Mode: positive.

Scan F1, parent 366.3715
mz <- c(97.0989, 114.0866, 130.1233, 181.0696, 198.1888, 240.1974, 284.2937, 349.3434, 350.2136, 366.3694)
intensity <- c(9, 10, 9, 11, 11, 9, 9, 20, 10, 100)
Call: Tentative composition C24H48NO+. Retention time: 12.4 min.

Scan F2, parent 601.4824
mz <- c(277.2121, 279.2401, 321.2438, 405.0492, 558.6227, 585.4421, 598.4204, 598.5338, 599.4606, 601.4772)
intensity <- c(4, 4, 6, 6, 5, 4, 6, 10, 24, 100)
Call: Tentative composition C36H66NaO5+. Another ion of the same compound would help confirm this. Retention time: 12.4 min.

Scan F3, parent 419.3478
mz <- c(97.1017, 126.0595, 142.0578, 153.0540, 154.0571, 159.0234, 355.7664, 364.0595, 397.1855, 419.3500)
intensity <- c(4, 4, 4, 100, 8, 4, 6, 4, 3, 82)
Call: Tentative composition C27H47O3+. This scan alone may not settle the call. Retention time: 12.5 min.
Annotated peaks: 153.0540: C8H9O3+; 419.3500: precursor

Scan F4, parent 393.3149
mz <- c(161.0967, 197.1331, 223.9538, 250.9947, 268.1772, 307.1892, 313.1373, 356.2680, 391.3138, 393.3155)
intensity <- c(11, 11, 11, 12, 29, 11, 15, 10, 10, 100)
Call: Tentative composition C28H41O+. This scan alone may not settle the call. Retention time: 12.5 min.

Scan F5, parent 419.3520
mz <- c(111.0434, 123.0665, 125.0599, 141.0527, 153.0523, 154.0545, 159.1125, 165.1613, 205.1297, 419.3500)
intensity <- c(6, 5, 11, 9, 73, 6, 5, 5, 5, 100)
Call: Tentative composition C27H47O3+. This scan alone may not settle the call. Retention time: 12.5 min.
Annotated peaks: 111.0434: C6H7O2+; 125.0599: C7H9O2+; 141.0527: C7H9O3+; 153.0523: C8H9O3+; 165.1613: C12H21+; 419.3500: precursor

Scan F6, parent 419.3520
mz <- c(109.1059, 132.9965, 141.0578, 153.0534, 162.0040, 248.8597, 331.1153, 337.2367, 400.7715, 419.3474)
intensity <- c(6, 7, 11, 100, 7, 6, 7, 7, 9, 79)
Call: Tentative composition C27H47O3+. This scan alone may not settle the call. Retention time: 12.5 min.
Annotated peaks: 153.0534: C8H9O3+; 419.3474: precursor

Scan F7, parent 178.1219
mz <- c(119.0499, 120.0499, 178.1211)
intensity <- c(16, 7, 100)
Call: Tentative composition C11H16NO+. This scan alone may not settle the call. Retention time: 12.6 min.
Annotated peaks: 119.0499: C8H7O+; 178.1211: precursor

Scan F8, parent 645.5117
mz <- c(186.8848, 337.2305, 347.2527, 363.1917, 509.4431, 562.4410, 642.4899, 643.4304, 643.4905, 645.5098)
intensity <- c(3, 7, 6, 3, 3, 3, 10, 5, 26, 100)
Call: Tentative composition C40H69O6+. This scan alone may not settle the call. Retention time: 12.6 min.

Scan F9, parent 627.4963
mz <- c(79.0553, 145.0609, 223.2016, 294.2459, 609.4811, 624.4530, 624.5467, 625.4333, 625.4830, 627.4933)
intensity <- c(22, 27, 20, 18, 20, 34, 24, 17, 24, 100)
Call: Tentative composition C40H67O5+. This scan alone may not settle the call. Retention time: 12.6 min.

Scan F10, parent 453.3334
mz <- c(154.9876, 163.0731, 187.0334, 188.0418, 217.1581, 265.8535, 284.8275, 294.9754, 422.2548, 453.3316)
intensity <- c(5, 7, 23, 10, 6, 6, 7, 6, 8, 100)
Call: Tentative composition C30H45O3+. This scan alone may not settle the call. Retention time: 12.6 min.

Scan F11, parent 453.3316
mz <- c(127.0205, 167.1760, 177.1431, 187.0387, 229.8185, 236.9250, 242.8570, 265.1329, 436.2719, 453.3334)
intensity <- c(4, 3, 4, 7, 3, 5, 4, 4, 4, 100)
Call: Tentative composition C30H45O3+. This scan alone may not settle the call. Retention time: 12.6 min.

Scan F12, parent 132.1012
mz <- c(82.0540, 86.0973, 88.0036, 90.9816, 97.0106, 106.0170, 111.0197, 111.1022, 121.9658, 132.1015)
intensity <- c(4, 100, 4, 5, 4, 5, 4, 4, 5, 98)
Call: Tentatively Leucine, CC(C)CC(N)C(=O)O or a related isomer (C6H13NO2, [M+H]+). This scan alone may not settle the call. Retention time: 12.6 min.
Annotated peaks: 86.0973: C5H12N+; 132.1015: precursor
Chance of each structure for C6H13NO2 [M+H]+: Leucine, CC(C)CC(N)C(=O)O, p=0.58; Isoleucine, CCC(C)C(N)C(=O)O, p=0.08; other, p=0.34

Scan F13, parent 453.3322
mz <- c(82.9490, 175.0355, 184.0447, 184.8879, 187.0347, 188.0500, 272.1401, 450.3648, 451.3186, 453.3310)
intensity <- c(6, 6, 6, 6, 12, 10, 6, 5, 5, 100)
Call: Tentative composition C30H45O3+. This scan alone may not settle the call. Retention time: 12.6 min.

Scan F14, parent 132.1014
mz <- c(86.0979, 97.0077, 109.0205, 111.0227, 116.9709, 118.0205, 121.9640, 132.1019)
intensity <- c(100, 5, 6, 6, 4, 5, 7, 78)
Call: Ion formula C6H14NO2+; adduct and structure open. This scan alone may not settle the call. Retention time: 12.7 min.

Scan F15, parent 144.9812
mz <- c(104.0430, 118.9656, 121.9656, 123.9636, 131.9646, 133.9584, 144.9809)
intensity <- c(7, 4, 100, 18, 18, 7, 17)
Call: Reads as inorganic or metal-containing ion. Retention time: 12.7 min.

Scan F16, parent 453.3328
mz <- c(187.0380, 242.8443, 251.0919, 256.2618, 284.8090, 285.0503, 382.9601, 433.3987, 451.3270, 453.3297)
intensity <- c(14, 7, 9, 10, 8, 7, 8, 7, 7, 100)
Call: Tentative composition C30H45O3+. This scan alone may not settle the call. Retention time: 12.7 min.

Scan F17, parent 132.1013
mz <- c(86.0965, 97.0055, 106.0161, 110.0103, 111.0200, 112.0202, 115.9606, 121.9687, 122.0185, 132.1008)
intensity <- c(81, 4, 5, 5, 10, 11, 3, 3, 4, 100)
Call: Tentatively Leucine, CC(C)CC(N)C(=O)O or a related isomer (C6H13NO2, [M+H]+). Class: Carboxylic acids and derivatives. This scan alone may not settle the call. Retention time: 12.7 min.
Annotated peaks: 86.0965: C5H12N+; 132.1008: precursor
Chance of each structure for C6H13NO2 [M+H]+: Leucine, CC(C)CC(N)C(=O)O, p=0.58; Isoleucine, CCC(C)C(N)C(=O)O, p=0.08; other, p=0.34

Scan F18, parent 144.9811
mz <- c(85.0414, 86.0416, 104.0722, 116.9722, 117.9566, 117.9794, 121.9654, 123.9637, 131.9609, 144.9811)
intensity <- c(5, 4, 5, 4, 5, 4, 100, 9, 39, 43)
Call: Reads as inorganic or metal-containing ion. Retention time: 12.7 min.

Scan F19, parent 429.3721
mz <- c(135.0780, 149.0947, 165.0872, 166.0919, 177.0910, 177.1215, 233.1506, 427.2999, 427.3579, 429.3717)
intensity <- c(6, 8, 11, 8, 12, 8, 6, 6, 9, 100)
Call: Tentative composition C29H49O2+. Retention time: 12.7 min.

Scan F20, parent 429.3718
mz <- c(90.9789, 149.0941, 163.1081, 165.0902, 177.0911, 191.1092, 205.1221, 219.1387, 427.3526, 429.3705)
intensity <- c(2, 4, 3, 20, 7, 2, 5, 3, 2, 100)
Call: Ion formula C29H49O2+; adduct and structure open. This scan alone may not settle the call. Retention time: 12.7 min.
Annotated peaks: 149.0941: C10H13O+; 165.0902: C10H13O2+; 177.0911: C11H13O2+; 205.1221: C13H17O2+; 219.1387: C14H19O2+; 429.3705: precursor

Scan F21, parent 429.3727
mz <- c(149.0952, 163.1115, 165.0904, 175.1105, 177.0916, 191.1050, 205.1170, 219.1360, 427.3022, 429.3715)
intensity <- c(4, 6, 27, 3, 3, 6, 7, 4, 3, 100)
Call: Ion formula C29H49O2+; adduct and structure open. This scan alone may not settle the call. Retention time: 12.8 min.
Annotated peaks: 149.0952: C10H13O+; 163.1115: C11H15O+; 165.0904: C10H13O2+; 175.1105: C12H15O+; 177.0916: C11H13O2+; 191.1050: C12H15O2+; 219.1360: C14H19O2+; 429.3715: precursor

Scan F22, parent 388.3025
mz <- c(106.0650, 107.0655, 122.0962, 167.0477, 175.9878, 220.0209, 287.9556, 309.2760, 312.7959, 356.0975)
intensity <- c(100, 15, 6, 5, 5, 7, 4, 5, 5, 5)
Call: Formula candidates: C21H42NO5+, score 0.52. If C21H42NO5+: fragment formulas: 309.2760 C20H37O2+, 122.0962 C8H12N+, 106.0650 C7H8N+. Retention time: 12.8 min.

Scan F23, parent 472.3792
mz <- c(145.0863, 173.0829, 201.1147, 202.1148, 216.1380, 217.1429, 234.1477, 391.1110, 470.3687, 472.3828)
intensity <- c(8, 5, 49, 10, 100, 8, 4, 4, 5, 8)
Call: Tentative composition C30H50NO3+. Retention time: 12.8 min.
Annotated peaks: 145.0863: C7H13O3+; 216.1380: C14H18NO+

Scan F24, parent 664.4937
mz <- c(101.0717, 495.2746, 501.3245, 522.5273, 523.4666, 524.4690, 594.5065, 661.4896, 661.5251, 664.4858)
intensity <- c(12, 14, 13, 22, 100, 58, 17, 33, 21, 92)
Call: Likely the lipid PE 30:0 (C35H70NO8P, [M+H]+). This scan alone may not settle the call. Retention time: 12.8 min.
Annotated peaks: 523.4666: C33H63O4+; 664.4858: precursor

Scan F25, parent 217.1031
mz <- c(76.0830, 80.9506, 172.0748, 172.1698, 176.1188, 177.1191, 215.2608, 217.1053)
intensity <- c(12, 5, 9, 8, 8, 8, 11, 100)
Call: Reads as inorganic or metal-containing ion. This scan alone may not settle the call. Retention time: 12.8 min.

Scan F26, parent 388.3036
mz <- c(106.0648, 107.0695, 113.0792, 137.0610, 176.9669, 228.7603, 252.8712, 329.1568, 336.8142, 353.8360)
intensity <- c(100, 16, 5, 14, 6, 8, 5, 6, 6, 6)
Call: Low-mass fragments fit 106.0648 C7H8N+. Formula candidates: C21H42NO5+, score 0.08. Retention time: 12.8 min.

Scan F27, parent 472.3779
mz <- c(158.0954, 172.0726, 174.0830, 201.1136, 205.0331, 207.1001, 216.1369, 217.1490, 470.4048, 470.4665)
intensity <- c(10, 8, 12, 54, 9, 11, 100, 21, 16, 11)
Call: Tentative composition C30H50NO3+. This scan alone may not settle the call. Retention time: 12.8 min.
Annotated peaks: 158.0954: C11H12N+; 207.1001: C12H15O3+; 216.1369: C14H18NO+

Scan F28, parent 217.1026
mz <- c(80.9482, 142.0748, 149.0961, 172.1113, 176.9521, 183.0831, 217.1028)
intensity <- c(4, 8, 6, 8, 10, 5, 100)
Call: Reads as inorganic or metal-containing ion. This scan alone may not settle the call. Retention time: 12.8 min.

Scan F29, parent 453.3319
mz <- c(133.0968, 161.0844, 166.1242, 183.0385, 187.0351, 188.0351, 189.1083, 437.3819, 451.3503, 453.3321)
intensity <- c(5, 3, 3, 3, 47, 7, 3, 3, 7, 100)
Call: Tentative composition C30H45O3+. This scan alone may not settle the call. Retention time: 12.9 min.

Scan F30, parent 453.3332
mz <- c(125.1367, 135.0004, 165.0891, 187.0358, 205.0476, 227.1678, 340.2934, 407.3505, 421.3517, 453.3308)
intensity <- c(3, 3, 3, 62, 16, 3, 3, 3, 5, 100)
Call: Tentative composition C30H45O3+. This scan alone may not settle the call. Retention time: 12.9 min.

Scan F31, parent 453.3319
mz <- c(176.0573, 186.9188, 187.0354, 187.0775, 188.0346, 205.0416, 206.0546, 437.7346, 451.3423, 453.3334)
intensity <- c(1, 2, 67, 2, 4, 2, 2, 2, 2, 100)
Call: Tentative composition C30H45O3+. This scan alone may not settle the call. Retention time: 12.9 min.

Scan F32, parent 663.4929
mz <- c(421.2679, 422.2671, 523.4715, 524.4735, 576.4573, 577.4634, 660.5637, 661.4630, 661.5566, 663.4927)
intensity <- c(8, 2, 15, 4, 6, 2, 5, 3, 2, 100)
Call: Ion formula C36H72O8P+; adduct and structure open. This scan alone may not settle the call. Retention time: 12.9 min.

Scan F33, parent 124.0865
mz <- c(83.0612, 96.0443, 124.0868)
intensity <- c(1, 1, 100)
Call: Ion formula C6H10N3+; adduct and structure open. This scan alone may not settle the call. Retention time: 12.9 min.
Annotated peaks: 83.0612: C4H7N2+; 124.0868: precursor

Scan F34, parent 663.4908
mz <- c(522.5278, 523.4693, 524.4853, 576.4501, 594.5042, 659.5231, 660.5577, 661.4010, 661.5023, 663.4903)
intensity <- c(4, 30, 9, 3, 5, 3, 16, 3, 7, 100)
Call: Tentative composition C36H72O8P+. Retention time: 12.9 min.

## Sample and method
Organism or sample type: Mus musculus
MS platform: maXis
Treatment: normal chow diet
Antibiotics: none
Method: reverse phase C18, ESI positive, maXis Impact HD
Material: feces
Health: no IgA
Extract: ethanol-water (9:1)
Strain: C57Bl/6
Time: 2 months
Genotype: Iga knockout
Data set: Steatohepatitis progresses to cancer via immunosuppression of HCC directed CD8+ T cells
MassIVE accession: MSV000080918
